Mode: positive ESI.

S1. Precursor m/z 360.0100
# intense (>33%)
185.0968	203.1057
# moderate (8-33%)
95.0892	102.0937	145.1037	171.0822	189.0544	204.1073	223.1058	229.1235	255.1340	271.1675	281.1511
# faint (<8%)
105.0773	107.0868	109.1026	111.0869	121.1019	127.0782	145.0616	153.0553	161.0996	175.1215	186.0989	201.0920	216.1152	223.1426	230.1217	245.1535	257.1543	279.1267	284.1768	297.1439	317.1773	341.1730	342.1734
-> Small ions: 121.1019 C9H13+, 109.1026 C8H13+, 107.0868 C8H11+. No formula scored well. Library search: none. Retention time: 4.3 min.

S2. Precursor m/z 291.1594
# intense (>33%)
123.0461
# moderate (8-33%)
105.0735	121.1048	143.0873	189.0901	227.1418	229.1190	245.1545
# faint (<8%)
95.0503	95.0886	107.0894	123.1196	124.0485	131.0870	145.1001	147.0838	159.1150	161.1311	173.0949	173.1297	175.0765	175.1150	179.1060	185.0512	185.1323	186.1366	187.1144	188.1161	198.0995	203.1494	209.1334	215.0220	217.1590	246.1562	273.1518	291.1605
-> The ion is C17H23O4+. A better scan would help confirm this. Some main peaks are unassigned, so the spectrum may be mixed. Retention time: 4.3 min.

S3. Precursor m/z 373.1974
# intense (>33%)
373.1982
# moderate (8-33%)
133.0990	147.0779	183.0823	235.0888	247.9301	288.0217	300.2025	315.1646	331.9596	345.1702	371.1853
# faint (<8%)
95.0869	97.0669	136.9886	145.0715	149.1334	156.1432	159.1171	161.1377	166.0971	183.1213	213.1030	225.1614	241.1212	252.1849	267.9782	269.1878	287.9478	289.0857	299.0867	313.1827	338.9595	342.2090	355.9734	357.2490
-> Ion formula probably C20H30NaO5+. Retention time: 4.8 min.

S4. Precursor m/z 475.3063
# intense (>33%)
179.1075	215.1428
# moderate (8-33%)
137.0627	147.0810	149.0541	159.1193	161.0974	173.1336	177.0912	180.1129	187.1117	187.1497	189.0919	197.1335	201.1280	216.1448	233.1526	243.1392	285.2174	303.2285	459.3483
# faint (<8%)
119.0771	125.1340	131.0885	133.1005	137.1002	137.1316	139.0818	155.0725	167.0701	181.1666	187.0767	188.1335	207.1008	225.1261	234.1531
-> Ion formula probably C28H43O6+. (p = 0.80). Retention time: 6.3 min.
Fragment ions: 125.1340 C9H17+; 147.0810 C10H11O+; 161.0974 C11H13O+; 167.0701 C9H11O3+; 173.1336 C13H17+; 177.0912 C11H13O2+; 179.1075 C11H15O2+; 187.0767 C12H11O2+; 187.1117 C13H15O+; 187.1497 C14H19+; 189.0919 C12H13O2+; 197.1335 C15H17+; 201.1280 C14H17O+; 215.1428 C15H19O+; 243.1392 C16H19O2+

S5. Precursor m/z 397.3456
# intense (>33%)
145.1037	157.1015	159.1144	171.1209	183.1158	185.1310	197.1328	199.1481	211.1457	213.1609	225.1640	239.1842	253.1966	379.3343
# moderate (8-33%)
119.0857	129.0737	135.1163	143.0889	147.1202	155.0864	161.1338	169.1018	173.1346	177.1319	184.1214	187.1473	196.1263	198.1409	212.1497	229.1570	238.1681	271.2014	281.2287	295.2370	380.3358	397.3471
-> Small ions: 169.1018 C13H13+, 161.1338 C12H17+, 157.1015 C12H13+, 155.0864 C12H11+, 119.0857 C9H11+. No formula scored well. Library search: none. Retention time: 7.4 min.

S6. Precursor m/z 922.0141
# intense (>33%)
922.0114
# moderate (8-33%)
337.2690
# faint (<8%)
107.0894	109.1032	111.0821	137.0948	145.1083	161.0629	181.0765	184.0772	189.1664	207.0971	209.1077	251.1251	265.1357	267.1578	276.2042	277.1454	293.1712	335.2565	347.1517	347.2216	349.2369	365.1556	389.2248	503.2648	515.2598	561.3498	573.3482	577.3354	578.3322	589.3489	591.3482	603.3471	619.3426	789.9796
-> Losses from the precursor: C5H8O4 to 789.9796. Small ions: 145.1083 C5H13N4O+, 111.0821 C7H11O+. No formula scored well. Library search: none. Retention time: 8.1 min.

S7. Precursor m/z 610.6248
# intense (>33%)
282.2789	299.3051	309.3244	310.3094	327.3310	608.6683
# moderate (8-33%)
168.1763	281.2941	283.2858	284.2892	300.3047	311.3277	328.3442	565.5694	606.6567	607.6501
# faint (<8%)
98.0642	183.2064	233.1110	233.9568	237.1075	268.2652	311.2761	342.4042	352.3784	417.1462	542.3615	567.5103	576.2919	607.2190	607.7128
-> Losses from the precursor: C2H7N to 565.5694. Small ions: 168.1763 C11H22N+. No formula scored well. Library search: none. Retention time: 11.4 min.

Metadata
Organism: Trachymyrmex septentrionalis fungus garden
MS platform: maXis
Sample: treatment: untreated (dry); extract: dichloromethane:methanol 2:1; time: day 2; material: fungus garden
Dataset: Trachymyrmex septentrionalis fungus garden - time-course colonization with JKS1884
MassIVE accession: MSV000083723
